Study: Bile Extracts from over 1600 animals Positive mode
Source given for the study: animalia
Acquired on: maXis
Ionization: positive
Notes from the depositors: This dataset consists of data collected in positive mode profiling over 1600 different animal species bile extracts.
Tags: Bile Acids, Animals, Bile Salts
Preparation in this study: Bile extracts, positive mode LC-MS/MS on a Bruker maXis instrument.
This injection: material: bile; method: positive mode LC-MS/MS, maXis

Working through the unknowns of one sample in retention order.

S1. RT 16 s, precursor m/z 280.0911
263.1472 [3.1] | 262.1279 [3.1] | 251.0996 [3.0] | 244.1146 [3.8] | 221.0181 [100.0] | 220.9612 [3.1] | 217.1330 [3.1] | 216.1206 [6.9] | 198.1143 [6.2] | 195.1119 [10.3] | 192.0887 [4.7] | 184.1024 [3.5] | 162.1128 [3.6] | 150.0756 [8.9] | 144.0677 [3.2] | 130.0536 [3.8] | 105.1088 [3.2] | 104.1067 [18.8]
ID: [M+Na]+ of C8H20NO6P; best candidate, uncertain: Glycero-3-phosphocholine, C[N+](C)(C)CCOP(=O)([O-])OCC(O)CO. Likely class: Glycerophospholipids. (p = 0.58).
Assigned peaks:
- 221.0181 = C5H11NaO6P+
- 104.1067 = C5H14NO+
Candidates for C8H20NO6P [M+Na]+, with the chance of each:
- Glycero-3-phosphocholine, C[N+](C)(C)CCOP(=O)([O-])OCC(O)CO: 0.58
- beta-glycerylphosphocholine, C[N+](C)(C)CCOP(=O)([O-])OC(CO)CO: 0.19
- not listed: 0.23

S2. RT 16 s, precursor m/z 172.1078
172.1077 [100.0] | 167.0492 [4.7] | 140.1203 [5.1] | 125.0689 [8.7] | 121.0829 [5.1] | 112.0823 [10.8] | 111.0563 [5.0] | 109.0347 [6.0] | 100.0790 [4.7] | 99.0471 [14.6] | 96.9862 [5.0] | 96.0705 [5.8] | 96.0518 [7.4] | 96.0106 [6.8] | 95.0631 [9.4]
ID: Ion formula probably C7H14N3O2+. This ion alone may not settle the call.

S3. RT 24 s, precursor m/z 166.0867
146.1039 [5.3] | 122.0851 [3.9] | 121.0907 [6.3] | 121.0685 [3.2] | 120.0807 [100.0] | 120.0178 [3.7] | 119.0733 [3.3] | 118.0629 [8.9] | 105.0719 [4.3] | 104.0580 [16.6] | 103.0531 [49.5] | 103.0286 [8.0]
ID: Ion formula probably C9H12NO2+. A better scan would help confirm this. (p = 0.77).
Assigned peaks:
- 120.0807 = C8H10N+
- 103.0531 = C8H7+
Candidates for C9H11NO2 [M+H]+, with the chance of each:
- Phenylalanine, NC(Cc1ccccc1)C(=O)O: 0.16
- Atrolactamide, CC(O)(C(N)=O)c1ccccc1: 0.06
- not listed: 0.78

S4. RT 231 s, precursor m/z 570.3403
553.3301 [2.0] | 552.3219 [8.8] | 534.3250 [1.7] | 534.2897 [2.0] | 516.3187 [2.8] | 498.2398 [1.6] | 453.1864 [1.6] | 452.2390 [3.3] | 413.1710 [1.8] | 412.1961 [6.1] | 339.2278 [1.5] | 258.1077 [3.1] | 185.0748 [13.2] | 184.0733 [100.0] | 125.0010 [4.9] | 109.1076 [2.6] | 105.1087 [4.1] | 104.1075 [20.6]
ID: Tentatively the lipid LPC 18:1;O3 (C26H52NO10P, [M+H]+). (p = 0.90).
Assigned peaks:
- 184.0733 = C5H15NO4P+
- 104.1075 = C5H14NO+

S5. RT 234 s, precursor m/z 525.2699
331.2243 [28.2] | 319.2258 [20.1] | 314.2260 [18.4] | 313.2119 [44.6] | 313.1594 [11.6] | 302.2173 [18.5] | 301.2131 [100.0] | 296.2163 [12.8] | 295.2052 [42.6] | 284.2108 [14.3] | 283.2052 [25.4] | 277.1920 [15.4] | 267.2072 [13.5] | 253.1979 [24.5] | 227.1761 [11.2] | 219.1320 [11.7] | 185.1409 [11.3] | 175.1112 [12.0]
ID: Ion formula probably C27H41O10+. A better scan would help confirm this. Much of the strong signal is not assigned to this ion.

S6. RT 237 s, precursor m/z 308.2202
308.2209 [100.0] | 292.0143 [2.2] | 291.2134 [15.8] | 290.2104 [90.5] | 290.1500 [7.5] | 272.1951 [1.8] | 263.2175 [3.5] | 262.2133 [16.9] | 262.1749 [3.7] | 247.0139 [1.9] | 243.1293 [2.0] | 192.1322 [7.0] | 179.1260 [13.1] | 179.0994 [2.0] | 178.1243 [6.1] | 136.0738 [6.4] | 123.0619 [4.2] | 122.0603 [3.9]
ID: Likely formula C18H29NO3 ([M+H]+, ion C18H30NO3+). A better scan would help confirm this. (p = 0.71).
Assigned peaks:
- 308.2209 = precursor
- 290.2104 = C18H28NO2+
- 122.0603 = C7H8NO+
Candidates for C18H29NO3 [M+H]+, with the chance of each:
- O=C(O)CC1(CN2CC3(CCCCC3)CC2=O)CCCCC1: 0.25
- not listed: 0.75

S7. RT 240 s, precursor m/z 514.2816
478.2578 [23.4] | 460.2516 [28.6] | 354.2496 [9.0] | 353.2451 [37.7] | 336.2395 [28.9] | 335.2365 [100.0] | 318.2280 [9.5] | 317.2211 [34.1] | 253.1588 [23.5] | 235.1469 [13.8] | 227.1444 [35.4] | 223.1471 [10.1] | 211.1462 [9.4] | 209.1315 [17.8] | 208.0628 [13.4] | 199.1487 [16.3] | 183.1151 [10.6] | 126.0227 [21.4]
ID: [M+H]+ of C26H43NO7S; best candidate, uncertain: 7-oxo-taurodeoxycholate, CC(CCC(=O)NCCS(=O)(=O)O)C1CCC2C3C(=O)CC4CC(O)CCC4(C)C3CC(O)C12C. Likely class: Steroids and steroid derivatives. (p = 0.70).
Assigned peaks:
- 478.2578 = C26H40NO5S+
- 460.2516 = C26H38NO4S+
- 353.2451 = C24H33O2+
- 335.2365 = C24H31O+
- 318.2280 = C16H32NO5+
- 253.1588 = C18H21O+
- 235.1469 = C18H19+
- 223.1471 = C17H19+
- 211.1462 = C16H19+
- 209.1315 = C16H17+
- 208.0628 = C7H14NO4S+
- 199.1487 = C15H19+
- 183.1151 = C14H15+
- 126.0227 = C2H8NO3S+
Candidates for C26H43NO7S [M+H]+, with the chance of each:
- 7-oxo-taurodeoxycholate, CC(CCC(=O)NCCS(=O)(=O)O)C1CCC2C3C(=O)CC4CC(O)CCC4(C)C3CC(O)C12C: 0.70
- not listed: 0.30

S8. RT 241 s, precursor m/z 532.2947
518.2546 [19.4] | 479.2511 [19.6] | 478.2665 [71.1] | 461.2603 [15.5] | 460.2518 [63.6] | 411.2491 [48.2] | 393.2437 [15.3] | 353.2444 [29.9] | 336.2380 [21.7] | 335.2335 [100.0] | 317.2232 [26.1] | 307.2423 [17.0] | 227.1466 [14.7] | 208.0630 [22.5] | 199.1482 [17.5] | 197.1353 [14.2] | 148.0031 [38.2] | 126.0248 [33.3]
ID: Ion formula probably C26H46NO8S+.
